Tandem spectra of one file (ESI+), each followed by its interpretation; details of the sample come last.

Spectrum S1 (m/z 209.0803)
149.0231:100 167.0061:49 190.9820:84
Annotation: Ion C11H13O4+, likely [M+H]+ of C11H12O4; structure open. Much of the strong signal is not assigned to this ion. RT = 13.7 min

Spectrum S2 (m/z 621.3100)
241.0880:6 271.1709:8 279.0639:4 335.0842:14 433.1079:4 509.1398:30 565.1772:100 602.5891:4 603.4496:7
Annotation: Ion formula C33H51O7P2+; adduct and structure open. A better scan would help confirm this. Much of the strong signal is not assigned to this ion. RT = 13.1 min

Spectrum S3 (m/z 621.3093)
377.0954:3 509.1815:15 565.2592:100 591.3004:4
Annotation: Ion formula C33H51O7P2+; adduct and structure open. A better scan would help confirm this. RT = 12.8 min

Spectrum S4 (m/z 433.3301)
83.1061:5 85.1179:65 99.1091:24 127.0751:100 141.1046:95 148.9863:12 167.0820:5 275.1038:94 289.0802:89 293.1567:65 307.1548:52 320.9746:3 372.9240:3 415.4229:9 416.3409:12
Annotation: Ion formula probably C27H45O4+. Much of the strong signal is not assigned to this ion. RT = 14.0 min

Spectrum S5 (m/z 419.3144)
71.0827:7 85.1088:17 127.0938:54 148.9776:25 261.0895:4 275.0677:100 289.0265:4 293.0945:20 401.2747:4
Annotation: Ion formula C26H43O4+; adduct and structure open. A better scan would help confirm this. Much of the strong signal is not assigned to this ion. RT = 14.0 min

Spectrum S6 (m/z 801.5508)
184.0661:7 203.1370:6 219.1331:100[C9H19N2O4+] 728.4454:10 741.5656:6 742.5538:4 782.8731:4 783.8284:16 784.5801:24
Annotation: [M+NH4]+ of C48H69N3O6; a weak lead is Irganox 3114, CC(C)(C)c1cc(Cn2c(=O)n(Cc3cc(C(C)(C)C)c(O)c(C(C)(C)C)c3)c(=O)n(Cc3cc(C(C)(C)C)c(O)c(C(C)(C)C)c3)c2=O)cc(C(C)(C)C)c1O or something close to it. A better scan would help confirm this. RT = 14.4 min.
Ranked candidates for C48H69N3O6 [M+NH4]+: Irganox 3114, CC(C)(C)c1cc(Cn2c(=O)n(Cc3cc(C(C)(C)C)c(O)c(C(C)(C)C)c3)c(=O)n(Cc3cc(C(C)(C)C)c(O)c(C(C)(C)C)c3)c2=O)cc(C(C)(C)C)c1O (0.31); something else (0.69)

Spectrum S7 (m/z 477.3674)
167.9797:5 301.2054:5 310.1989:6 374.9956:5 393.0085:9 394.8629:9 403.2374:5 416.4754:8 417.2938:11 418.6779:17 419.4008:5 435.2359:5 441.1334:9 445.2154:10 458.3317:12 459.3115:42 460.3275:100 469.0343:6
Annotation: Ion formula probably C28H49N2O4+. A better scan would help confirm this. RT = 13.6 min

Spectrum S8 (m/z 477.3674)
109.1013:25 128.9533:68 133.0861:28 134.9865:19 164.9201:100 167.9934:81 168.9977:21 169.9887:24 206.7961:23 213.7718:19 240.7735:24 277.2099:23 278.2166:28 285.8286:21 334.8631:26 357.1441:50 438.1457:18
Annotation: Ion formula probably C28H49N2O4+. A better scan would help confirm this. RT = 13.6 min

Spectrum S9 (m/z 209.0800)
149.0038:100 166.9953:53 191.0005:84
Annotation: Ion formula probably C11H13O4+. A better scan would help confirm this. Much of the strong signal is not assigned to this ion. RT = 13.5 min

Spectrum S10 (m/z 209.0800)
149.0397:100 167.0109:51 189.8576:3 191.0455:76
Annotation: Reads as siloxane background ion. A better scan would help confirm this. RT = 14.3 min

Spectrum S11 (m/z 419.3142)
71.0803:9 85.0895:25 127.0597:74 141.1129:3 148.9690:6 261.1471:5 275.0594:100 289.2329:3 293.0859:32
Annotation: Ion formula C26H43O4+; adduct and structure open. A better scan would help confirm this. Much of the strong signal is not assigned to this ion. RT = 13.2 min

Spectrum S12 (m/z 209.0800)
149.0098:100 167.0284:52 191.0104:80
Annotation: Ion formula C11H13O4+; adduct and structure open. A better scan would help confirm this. Much of the strong signal is not assigned to this ion. RT = 14.4 min

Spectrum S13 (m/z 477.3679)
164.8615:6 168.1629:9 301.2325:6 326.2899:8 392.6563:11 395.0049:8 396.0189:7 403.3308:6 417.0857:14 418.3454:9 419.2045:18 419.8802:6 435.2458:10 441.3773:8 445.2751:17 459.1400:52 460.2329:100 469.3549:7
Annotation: Ion formula probably C28H49N2O4+. A better scan would help confirm this. Much of the strong signal is not assigned to this ion. RT = 13.0 min

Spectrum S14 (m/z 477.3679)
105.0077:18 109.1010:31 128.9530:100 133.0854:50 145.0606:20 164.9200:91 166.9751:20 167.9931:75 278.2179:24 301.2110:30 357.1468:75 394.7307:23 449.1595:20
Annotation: Ion formula probably C28H49N2O4+. A better scan would help confirm this. RT = 13.0 min

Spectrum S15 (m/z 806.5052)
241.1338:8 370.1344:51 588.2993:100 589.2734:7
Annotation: Ion formula probably C48H69N3NaO6+. A better scan would help confirm this. RT = 14.1 min

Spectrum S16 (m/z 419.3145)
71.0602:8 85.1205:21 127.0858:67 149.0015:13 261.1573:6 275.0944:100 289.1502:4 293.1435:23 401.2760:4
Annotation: Ion formula probably C26H43O4+. A better scan would help confirm this. Much of the strong signal is not assigned to this ion. RT = 13.7 min

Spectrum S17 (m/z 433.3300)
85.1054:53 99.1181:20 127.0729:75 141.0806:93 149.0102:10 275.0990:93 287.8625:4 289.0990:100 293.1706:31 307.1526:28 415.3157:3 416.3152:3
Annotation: Ion formula probably C27H45O4+. A better scan would help confirm this. Much of the strong signal is not assigned to this ion. RT = 14.3 min

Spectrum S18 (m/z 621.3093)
117.0098:17 147.1167:2[C11H15+] 223.0518:2[C11H12O3P+] 271.2055:3[C19H27O+] 279.1141:3[C15H20O3P+] 307.1093:2[C16H20O4P+] 321.0284:4[C11H15O7P2+] 335.1768:2[C19H28O3P+] 363.1716:5[C20H28O4P+] 377.0910:13[C15H23O7P2+] 433.1538:4[C19H31O7P2+] 453.1225:5[C21H27O7P2+] 479.1740:4[C24H33O6P2+] 509.1849:17[C25H35O7P2+] 535.2371:8[C28H41O6P2+] 565.2474:17[C29H43O7P2+] 591.2999:3[C32H49O6P2+] 621.3091:100[C33H51O7P2+ precursor]
Annotation: Ion C33H51O7P2+, likely [M+H]+ of C33H50O7P2; structure open. A better scan would help confirm this. RT = 12.8 min.
Ranked candidates for C33H50O7P2 [M+H]+: CC(C)(C)c1ccc(OP2OCC3(CO2)COP(=O)(Oc2ccc(C(C)(C)C)cc2C(C)(C)C)OC3)c(C(C)(C)C)c1 (0.29); CC(C)(C)c1ccc(OP2(=O)OCC3(CO2)COP(=O)(c2ccc(C(C)(C)C)cc2C(C)(C)C)OC3)c(C(C)(C)C)c1 (in silico) (0.03); something else (0.68)

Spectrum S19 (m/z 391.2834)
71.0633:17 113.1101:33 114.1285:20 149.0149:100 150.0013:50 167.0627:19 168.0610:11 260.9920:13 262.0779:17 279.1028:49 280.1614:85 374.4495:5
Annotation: Ion formula probably C24H39O4+. A better scan would help confirm this. Much of the strong signal is not assigned to this ion. RT = 13.0 min

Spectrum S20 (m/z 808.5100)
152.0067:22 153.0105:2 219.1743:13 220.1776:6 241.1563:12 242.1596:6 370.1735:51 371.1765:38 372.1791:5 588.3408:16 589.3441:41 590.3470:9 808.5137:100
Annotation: Ion formula probably C48H69N3NaO6+. The selected precursor is its M+2 isotope peak. RT = 14.2 min

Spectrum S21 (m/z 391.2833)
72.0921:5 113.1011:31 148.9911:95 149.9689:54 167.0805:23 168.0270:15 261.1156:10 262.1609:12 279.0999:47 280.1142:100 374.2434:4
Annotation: Ion formula C24H39O4+; adduct and structure open. A better scan would help confirm this. Much of the strong signal is not assigned to this ion. RT = 13.7 min

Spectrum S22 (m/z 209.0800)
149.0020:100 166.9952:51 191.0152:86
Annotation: Ion formula C11H13O4+; adduct and structure open. A better scan would help confirm this. Much of the strong signal is not assigned to this ion. RT = 12.9 min

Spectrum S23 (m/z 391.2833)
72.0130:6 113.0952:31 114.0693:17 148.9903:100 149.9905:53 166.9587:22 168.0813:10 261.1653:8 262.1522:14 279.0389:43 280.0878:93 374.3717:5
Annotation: Ion formula C24H39O4+; adduct and structure open. A better scan would help confirm this. Much of the strong signal is not assigned to this ion. RT = 13.9 min

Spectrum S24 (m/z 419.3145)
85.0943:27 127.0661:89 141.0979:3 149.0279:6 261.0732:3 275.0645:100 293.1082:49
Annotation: Ion formula C26H43O4+; adduct and structure open. A better scan would help confirm this. Much of the strong signal is not assigned to this ion. RT = 12.9 min

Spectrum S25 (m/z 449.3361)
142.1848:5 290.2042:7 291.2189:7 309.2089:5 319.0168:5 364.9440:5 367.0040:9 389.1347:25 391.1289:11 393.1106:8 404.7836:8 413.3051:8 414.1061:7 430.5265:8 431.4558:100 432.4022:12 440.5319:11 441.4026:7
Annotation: Ion formula probably C26H45N2O4+. A better scan would help confirm this. Much of the strong signal is not assigned to this ion. RT = 13.1 min

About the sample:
Source: Homo sapiens
Mass spectrometer: LTQ Velos ETD
Material: blood plasma
Method: LC-MS/MS lipidomics, positive mode
Clinical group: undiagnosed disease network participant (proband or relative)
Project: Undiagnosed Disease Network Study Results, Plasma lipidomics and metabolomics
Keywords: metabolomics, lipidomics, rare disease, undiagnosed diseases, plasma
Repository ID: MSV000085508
